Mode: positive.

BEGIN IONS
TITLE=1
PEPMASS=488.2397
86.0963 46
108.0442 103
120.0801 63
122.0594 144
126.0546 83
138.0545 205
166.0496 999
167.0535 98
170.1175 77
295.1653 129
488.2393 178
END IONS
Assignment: Low-mass fragments fit 170.1175 C9H16NO2+, 120.0801 C8H10N+. Elutes at 3.7 min.

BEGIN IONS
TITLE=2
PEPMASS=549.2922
86.0965 63 C5H12N+
100.0755 121 C5H10NO+
116.0704 314 C5H10NO2+
120.0805 267 C8H10N+
144.1014 49 C7H14NO2+
146.0809 999 C6H12NO3+
147.0839 71
239.1752 238 C13H23N2O2+
241.1566 44
259.1654 783 C12H23N2O4+
260.1679 108
263.1389 529 C14H19N2O3+
264.1434 96
267.1704 98 C14H23N2O3+
287.1602 375 C13H23N2O5+
288.1638 57
434.2267 57 C22H32N3O6+
END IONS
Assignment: Ion formula probably C27H41N4O8+. Elutes at 3.7 min.

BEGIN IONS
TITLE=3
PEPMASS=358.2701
84.0435 40 C4H6NO+
86.0963 999 C5H12N+
105.0697 119 C8H9+
110.0713 51 C5H8N3+
120.0810 46 C8H10N+
123.0402 50
130.0662 93
130.0883 72
156.0789 44
199.1798 415 C11H23N2O+
200.1816 58
END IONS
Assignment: Tentatively Leu-Leu-Ile, CCC(C)C(NC(=O)C(CC(C)C)NC(=O)C(N)CC(C)C)C(=O)O or a related isomer (C18H35N3O4, [M+H]+). This scan alone may not settle the call. Elutes at 3.7 min.
Candidates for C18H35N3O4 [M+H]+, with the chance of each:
Leu-leu-leu, CC(C)CC(N)C(=O)NC(CC(C)C)C(=O)NC(CC(C)C)C(=O)O, p=0.12
Leu-Leu-Ile, CCC(C)C(NC(=O)C(CC(C)C)NC(=O)C(N)CC(C)C)C(=O)O, p=0.03
Ile-Ile-Ile, CCC(C)C(N)C(=O)NC(C(=O)NC(C(=O)O)C(C)CC)C(C)CC, p=0.03
not listed, p=0.82

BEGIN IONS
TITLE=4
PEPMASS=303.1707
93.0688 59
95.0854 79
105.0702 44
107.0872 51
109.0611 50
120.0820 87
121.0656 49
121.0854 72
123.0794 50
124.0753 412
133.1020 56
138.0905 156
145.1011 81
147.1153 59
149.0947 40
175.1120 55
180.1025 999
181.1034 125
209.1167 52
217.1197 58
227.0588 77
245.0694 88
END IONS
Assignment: Ion formula probably C17H23N2O3+. This scan alone may not settle the call. Elutes at 3.7 min.

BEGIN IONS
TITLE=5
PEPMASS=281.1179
84.0798 81
93.0697 92 C7H9+
95.0831 108
97.0670 57
103.0547 56 C8H7+
105.0695 84 C8H9+
107.0492 999 C7H7O+
108.0543 180
117.0695 65 C9H9+
121.0672 64
129.0677 74
131.0465 86
131.0857 147 C10H11+
133.0645 362 C9H9O+
135.0798 71 C9H11O+
136.0760 58
145.0651 352 C10H9O+
146.0698 115
159.0808 156 C11H11O+
161.0596 887 C10H9O2+
162.0628 74
173.0589 65 C11H9O2+
178.0784 73
179.0867 81
181.0730 61
187.0729 178
189.1284 57
196.0866 75
202.0796 56
221.0972 171
224.0846 89
235.1160 87
239.1078 217
245.0954 78 C18H13O+
263.1066 241 C18H15O2+
281.1162 257 precursor
END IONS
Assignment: Ion formula C18H17O3+; adduct and structure open. Elutes at 3.7 min.
Candidates, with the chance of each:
Enterolactone, O=C1OCC(Cc2cccc(O)c2)C1Cc1cccc(O)c1 as [M+H-H2O]+, p=0.24
O=CC(=Cc1ccc(O)cc1)CC=Cc1ccc(O)cc1 as [M+H]+, p=0.09
not listed, p=0.67

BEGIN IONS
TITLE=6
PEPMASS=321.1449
144.0444 43 C9H6NO+
145.1007 40 C11H13+
162.0551 999 C9H8NO2+
163.0592 98
180.1013 120 C10H14NO2+
190.0494 104 C10H8NO3+
275.1410 74
END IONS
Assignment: Ion formula probably C16H21N2O5+. Elutes at 3.7 min.

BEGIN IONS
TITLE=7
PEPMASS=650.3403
100.0753 149 C5H10NO+
116.0700 84 C5H10NO2+
120.0806 83 C8H10N+
136.0758 52 C8H10NO+
146.0802 45 C6H12NO3+
169.0966 42 C8H13N2O2+
169.1340 55 C9H17N2O+
197.1291 53
213.1604 141
229.1185 170 C10H17N2O4+
241.1561 95
247.1287 999 C10H19N2O5+
248.1330 102
250.1277 126
256.1306 46
257.1117 46 C11H17N2O5+
261.1595 48 C15H21N2O2+
263.1390 283 C14H19N2O3+
264.1410 59
274.1407 180
275.1252 69
316.1879 74
324.1925 41
342.2022 186 C16H28N3O5+
360.2132 629
361.2166 140
363.2182 51
370.1997 106 C22H28NO4+
388.2083 369
389.2137 64
391.2059 53 C17H31N2O8+
535.2760 149 C26H39N4O8+
536.2761 42 C30H38N3O6+
648.2977 43
END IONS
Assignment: Likely formula C31H47N5O10 ([M+H]+, ion C31H48N5O10+). Class: Carboxylic acids and derivatives. Elutes at 3.7 min.

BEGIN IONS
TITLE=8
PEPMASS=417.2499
72.0819 58
86.0958 77 C5H12N+
99.0907 100 C5H11N2+
100.0752 47 C5H10NO+
127.0863 626 C6H11N2O+
128.0896 46
130.0647 85 C9H8N+
132.0806 241 C9H10N+
144.0805 210 C10H10N+
159.0912 999 C10H11N2+
160.0935 122
170.0600 79 C11H8NO+
187.0856 190 C11H11N2O+
213.1386 122 C14H17N2+
258.1594 254 C15H20N3O+
259.1618 109
301.1543 350 C17H21N2O3+
302.1589 86
318.1812 128 C17H24N3O3+
END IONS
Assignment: Likely formula C22H32N4O4 ([M+H]+, ion C22H33N4O4+). Class: Polypeptides. Elutes at 3.8 min.
Candidates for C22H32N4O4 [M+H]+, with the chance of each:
CC(C)CC(NC(=O)C(Cc1c[nH]c2ccccc12)NC(=O)C(N)C(C)C)C(=O)O, p=0.08
CCC(C)C(NC(=O)C(Cc1c[nH]c2ccccc12)NC(=O)C(N)C(C)C)C(=O)O, p=0.05
not listed, p=0.87

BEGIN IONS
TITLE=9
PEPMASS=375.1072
121.0639 56 C8H9O+
123.0435 75
133.0281 42 C8H5O2+
135.0437 58 C8H7O2+
137.0604 48
149.0594 353 C9H9O2+
161.0229 59 C9H5O3+
161.0590 161 C10H9O2+
163.0382 250 C9H7O3+
179.0692 53 C10H11O3+
181.0499 222 C9H9O4+
195.0656 66 C10H11O4+
203.0692 56 C12H11O3+
223.0595 111 C11H11O5+
241.0858 47 C15H13O3+
253.0837 42 C16H13O3+
255.0614 40
269.0810 230 C16H13O4+
271.0956 70 C16H15O4+
296.0675 118 C17H12O5+•
297.0752 999 C17H13O5+
298.0795 196
299.0805 47
311.0909 119 C18H15O5+
314.0782 272 C17H14O6+•
315.0838 51
321.0743 74 C19H13O5+
357.0964 464 C19H17O7+
358.0994 118
END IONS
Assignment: Likely formula C19H18O8 ([M+H]+, ion C19H19O8+). Elutes at 3.8 min.

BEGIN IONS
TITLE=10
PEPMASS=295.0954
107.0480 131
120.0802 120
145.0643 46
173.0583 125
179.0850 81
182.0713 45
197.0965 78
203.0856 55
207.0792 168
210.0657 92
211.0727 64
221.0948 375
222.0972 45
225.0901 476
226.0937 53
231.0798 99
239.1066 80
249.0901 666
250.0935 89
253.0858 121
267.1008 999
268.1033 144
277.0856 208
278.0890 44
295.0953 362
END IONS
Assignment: Precursor loses H2O to 277.0856, CO to 267.1008, CH2O2 to 249.0901, C2H2O3 to 221.0948. Candidate ion formulas, none certain: C18H15O4+ 0.77; C10H19N2O6S+ 0.23. The first would be C18H14O4 as [M+H]+. If C18H15O4+: fragment formulas: 277.0856 C18H13O3+, 267.1008 C17H15O3+, 253.0858 C16H13O3+, 249.0901 C17H13O2+, 239.1066 C16H15O2+, 231.0798 C17H11O+, 225.0901 C15H13O2+, 221.0948 C16H13O+, 207.0792 C15H11O+, 203.0856 C16H11+, 197.0965 C14H13O+, 179.0850 C14H11+, 173.0583 C11H9O2+, 145.0643 C10H9O+, 107.0480 C7H7O+. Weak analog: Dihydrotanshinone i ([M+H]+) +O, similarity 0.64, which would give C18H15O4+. Elutes at 3.8 min.

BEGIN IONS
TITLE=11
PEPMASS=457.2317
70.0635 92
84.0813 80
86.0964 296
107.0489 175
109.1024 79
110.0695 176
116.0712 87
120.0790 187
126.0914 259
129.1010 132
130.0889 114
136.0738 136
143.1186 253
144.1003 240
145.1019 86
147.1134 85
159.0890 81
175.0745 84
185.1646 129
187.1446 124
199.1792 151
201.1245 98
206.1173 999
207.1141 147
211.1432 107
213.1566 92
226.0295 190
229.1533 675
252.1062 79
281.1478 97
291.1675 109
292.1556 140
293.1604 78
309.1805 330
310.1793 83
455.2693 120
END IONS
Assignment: Low-mass fragments fit 126.0914 C7H12NO+, 116.0712 C5H10NO2+, 86.0964 C5H12N+, 84.0813 C5H10N+. Elutes at 3.9 min.

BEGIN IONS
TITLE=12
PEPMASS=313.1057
79.0537 78 C6H7+
81.0697 65 C6H9+
95.0855 69 C7H11+
107.0487 999 C7H7O+
107.0851 88 C8H11+
117.0689 75 C9H9+
119.0855 83 C9H11+
120.0796 82
131.0853 63 C10H11+
133.0987 78
145.0638 159 C10H9O+
145.0999 85 C11H13+
147.0427 100 C9H7O2+
147.1160 78
161.0589 60 C10H9O2+
173.0580 159 C11H9O2+
179.0860 61 C14H11+
183.1147 55
193.0986 63
203.0842 73 C16H11+
207.0796 131 C15H11O+
210.0657 66
211.0749 74 C14H11O2+
221.0958 346 C16H13O+
225.0899 359 C15H13O2+
226.0929 92
231.0791 412 C17H11O+
232.0831 78
249.0890 468 C17H13O2+
250.0927 95
253.0822 85
259.0745 155 C18H11O2+
267.1008 485 C17H15O3+
268.1042 62
277.0853 431 C18H13O3+
295.0959 230 C18H15O4+
END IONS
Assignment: Likely formula C18H16O5 ([M+H]+, ion C18H17O5+). Elutes at 3.9 min.

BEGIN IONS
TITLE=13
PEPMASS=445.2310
72.0804 52 C4H10N+
137.0586 561 C8H9O2+
138.0621 51
179.0690 144 C10H11O3+
250.1423 999 C14H20NO3+
251.1457 177
267.1689 668 C14H23N2O3+
268.1718 119
445.2306 59 precursor
END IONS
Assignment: [M+H]+ of C24H32N2O6; best candidate, uncertain: JBIR-94, COc1cc(CCC(=O)NCCCCNC(=O)CCc2ccc(O)c(OC)c2)ccc1O. Class: Phenols. Elutes at 3.9 min.
Candidates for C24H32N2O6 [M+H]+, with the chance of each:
JBIR-94, COc1cc(CCC(=O)NCCCCNC(=O)CCc2ccc(O)c(OC)c2)ccc1O, p=0.69
not listed, p=0.31

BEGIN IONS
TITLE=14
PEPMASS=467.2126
86.0951 20 C5H12N+
93.0681 14
107.0836 16
109.0996 25
110.0703 139
111.0738 28
120.0796 101 C8H10N+
121.0830 15
123.0436 22
129.0996 20
137.0580 18
147.1137 23
150.0558 30
156.0757 197
157.0778 24
159.1157 17 C12H15+
160.0945 14
177.1245 16 C10H18NaO+
184.0741 16 C12H10NO+
193.1213 19 C12H17O2+
228.0467 24 C7H11NNaO6+
259.1136 14 C10H20NaO6+
267.1227 15 C14H19O5+
281.1321 14 C22H17+
301.1564 17
304.1985 23
345.1422 18
350.2011 15
365.1031 16
448.2749 17
450.2914 20
451.2686 14
452.1886 32 C23H29N2NaO6+•
464.2626 15
465.2083 17
467.2119 999
END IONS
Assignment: Ion formula probably C24H32N2NaO6+. This ion alone may not settle the call. Elutes at 3.9 min.

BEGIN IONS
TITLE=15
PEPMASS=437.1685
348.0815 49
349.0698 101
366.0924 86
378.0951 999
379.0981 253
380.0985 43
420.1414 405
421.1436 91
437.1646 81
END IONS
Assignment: Precursor loses NH3 to 420.1414, C3H9N to 378.0951. Elutes at 3.9 min.

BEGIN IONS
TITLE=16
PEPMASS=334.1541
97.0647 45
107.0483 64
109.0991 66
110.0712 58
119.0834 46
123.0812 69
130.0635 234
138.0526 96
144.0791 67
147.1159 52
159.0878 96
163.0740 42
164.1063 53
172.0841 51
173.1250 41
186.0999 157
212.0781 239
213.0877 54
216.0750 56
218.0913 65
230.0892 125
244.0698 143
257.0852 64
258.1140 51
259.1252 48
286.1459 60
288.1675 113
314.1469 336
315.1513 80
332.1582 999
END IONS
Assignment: Ion formula C20H20N3O2+; adduct and structure open. This scan alone may not settle the call. Much of the strong signal is not assigned to this ion. Elutes at 3.9 min.

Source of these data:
Sample origin: Mus musculus
MS platform: maXis
Preparation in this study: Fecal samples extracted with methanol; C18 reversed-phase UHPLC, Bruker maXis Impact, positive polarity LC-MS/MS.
Extract: methanol
Method: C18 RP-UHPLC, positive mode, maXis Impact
Material: feces
Title: SEED Mouse Fecal
Repository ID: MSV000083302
